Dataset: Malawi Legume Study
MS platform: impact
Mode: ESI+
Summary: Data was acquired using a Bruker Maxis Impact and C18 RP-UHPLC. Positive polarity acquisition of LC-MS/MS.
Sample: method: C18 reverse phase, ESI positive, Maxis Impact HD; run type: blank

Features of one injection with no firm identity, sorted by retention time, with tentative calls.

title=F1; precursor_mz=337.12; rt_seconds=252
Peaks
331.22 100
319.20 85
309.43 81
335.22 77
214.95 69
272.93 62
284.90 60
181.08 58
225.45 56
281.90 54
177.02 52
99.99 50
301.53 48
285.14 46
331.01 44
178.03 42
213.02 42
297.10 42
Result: Best ion formula, uncertain: C17H18N2NaO4+. This ion alone may not settle the call.

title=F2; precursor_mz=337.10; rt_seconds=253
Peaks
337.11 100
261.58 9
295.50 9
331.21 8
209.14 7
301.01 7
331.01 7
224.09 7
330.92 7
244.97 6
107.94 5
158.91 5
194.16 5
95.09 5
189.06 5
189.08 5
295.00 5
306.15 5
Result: Best ion formula, uncertain: C18H18NaO5+. This ion alone may not settle the call.

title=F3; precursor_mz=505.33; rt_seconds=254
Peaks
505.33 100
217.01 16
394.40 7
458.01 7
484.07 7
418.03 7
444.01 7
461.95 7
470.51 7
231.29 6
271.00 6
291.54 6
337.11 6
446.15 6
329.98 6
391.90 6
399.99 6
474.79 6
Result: Best ion formula, uncertain: C24H50NaO9+. This ion alone may not settle the call.

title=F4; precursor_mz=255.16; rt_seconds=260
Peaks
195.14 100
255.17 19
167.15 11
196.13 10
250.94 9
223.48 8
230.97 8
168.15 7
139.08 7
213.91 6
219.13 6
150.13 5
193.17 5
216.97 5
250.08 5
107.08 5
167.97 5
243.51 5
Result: Best ion formula, uncertain: C14H23O4+. A better scan would help confirm this.

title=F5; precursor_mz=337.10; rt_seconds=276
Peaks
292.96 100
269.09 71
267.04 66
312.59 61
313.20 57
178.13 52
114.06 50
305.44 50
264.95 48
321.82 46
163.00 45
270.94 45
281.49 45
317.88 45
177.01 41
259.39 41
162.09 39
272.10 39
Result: Best ion formula, uncertain: C27H13+. May be an in-source fragment.

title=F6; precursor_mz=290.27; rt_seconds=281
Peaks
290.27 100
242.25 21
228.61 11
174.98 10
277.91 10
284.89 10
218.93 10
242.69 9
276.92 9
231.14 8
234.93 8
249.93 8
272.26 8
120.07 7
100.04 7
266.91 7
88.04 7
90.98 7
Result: Best ion formula, uncertain: C16H36NO3+. A better scan would help confirm this.

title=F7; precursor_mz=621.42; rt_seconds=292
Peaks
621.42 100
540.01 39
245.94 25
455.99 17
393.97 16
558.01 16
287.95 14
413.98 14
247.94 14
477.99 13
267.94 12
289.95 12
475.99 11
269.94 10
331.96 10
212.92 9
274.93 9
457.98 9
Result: Composition C30H62NaO11+; not identified further. This ion alone may not settle the call.

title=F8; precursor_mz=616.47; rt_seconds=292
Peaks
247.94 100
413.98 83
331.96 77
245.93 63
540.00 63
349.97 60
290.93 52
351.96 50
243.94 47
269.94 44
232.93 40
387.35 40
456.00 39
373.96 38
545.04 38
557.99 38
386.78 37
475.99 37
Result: Best ion formula, uncertain: C30H66NO11+. A better scan would help confirm this.

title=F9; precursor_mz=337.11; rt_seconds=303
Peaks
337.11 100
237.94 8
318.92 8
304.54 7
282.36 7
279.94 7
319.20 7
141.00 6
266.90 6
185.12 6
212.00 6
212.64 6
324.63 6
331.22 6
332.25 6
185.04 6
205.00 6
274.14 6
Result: Composition C20H17O5+; not identified further. A better scan would help confirm this.

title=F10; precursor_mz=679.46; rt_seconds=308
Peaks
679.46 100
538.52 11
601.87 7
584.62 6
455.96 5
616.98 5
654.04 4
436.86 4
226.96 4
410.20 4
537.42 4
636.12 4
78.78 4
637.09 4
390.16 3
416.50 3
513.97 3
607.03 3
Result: Best ion formula, uncertain: C33H68NaO12+. This ion alone may not settle the call.

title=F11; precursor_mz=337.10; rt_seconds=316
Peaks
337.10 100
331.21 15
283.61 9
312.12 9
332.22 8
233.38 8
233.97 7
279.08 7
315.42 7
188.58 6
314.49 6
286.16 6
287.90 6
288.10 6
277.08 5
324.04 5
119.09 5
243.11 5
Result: Composition C18H18NaO5+; not identified further. This ion alone may not settle the call.

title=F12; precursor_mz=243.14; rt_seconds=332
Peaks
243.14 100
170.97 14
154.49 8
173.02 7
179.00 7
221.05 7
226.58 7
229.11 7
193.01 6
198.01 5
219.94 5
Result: Best ion formula, uncertain: C16H19O2+. May be an in-source fragment.

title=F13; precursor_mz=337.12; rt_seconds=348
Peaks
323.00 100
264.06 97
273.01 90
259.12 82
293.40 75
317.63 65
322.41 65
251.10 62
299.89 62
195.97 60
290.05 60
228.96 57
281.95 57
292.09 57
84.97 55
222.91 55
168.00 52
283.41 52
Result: Best ion formula, uncertain: C17H22O5P+. May be an in-source fragment.

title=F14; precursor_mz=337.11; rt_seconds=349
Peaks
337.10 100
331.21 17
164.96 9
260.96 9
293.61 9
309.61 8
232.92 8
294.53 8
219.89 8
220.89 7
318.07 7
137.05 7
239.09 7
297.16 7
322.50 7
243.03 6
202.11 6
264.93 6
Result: Composition C18H18NaO5+; not identified further. This ion alone may not settle the call.

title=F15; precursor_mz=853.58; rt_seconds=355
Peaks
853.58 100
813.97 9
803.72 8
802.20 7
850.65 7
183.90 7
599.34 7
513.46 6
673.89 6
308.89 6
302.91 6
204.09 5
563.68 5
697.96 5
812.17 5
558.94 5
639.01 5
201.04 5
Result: Composition C42H86NaO15+; not identified further. This ion alone may not settle the call.

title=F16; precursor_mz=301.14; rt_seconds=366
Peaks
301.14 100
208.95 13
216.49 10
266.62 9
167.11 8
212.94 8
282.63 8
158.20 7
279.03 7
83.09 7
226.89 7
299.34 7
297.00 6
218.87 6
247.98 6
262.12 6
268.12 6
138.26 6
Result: Best ion formula, uncertain: C16H22NaO4+. A better scan would help confirm this.

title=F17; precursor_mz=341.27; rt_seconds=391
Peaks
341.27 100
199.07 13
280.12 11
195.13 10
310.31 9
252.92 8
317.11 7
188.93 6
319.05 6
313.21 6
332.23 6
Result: Best ion formula, uncertain: C20H37O4+. A better scan would help confirm this.

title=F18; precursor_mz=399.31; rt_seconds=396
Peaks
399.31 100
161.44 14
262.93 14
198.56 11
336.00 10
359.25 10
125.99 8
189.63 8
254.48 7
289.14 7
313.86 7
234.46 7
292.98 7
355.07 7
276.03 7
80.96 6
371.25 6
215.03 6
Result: Composition C21H44NaO5+; not identified further. This ion alone may not settle the call.

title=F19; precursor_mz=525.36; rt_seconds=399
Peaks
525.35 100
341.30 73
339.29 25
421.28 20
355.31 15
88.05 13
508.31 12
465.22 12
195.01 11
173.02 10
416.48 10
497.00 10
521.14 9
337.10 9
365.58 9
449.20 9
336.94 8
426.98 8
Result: Best ion formula, uncertain: C31H50NaO5+. This ion alone may not settle the call.

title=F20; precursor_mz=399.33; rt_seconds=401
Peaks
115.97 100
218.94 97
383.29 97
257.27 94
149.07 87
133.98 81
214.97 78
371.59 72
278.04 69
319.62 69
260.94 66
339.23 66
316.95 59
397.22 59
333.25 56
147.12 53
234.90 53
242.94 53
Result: Best ion formula, uncertain: C27H43O2+. A better scan would help confirm this.

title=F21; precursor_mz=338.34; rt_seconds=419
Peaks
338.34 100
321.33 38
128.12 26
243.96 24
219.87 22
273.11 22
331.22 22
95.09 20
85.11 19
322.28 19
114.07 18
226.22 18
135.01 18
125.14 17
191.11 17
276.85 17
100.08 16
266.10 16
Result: Best ion formula, uncertain: C22H44NO+. A better scan would help confirm this.

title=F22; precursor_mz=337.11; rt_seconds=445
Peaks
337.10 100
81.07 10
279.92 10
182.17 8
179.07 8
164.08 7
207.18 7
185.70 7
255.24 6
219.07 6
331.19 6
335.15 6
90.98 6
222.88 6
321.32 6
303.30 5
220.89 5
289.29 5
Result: Best ion formula, uncertain: C18H18NaO5+. This ion alone may not settle the call.

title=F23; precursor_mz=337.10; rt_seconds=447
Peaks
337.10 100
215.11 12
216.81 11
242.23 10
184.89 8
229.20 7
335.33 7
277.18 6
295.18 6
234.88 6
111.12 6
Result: Composition C18H18NaO5+; not identified further. This ion alone may not settle the call.

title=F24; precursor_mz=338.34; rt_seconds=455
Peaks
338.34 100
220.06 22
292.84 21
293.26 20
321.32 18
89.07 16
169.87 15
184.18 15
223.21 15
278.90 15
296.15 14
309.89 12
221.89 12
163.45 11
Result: Composition C22H44NO+; not identified further. A better scan would help confirm this.

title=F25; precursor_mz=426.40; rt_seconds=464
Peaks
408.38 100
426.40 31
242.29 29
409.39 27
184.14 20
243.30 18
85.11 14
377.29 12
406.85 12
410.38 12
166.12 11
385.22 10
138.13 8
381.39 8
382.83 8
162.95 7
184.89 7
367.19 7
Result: Best ion formula, uncertain: C26H52NO3+. A better scan would help confirm this.
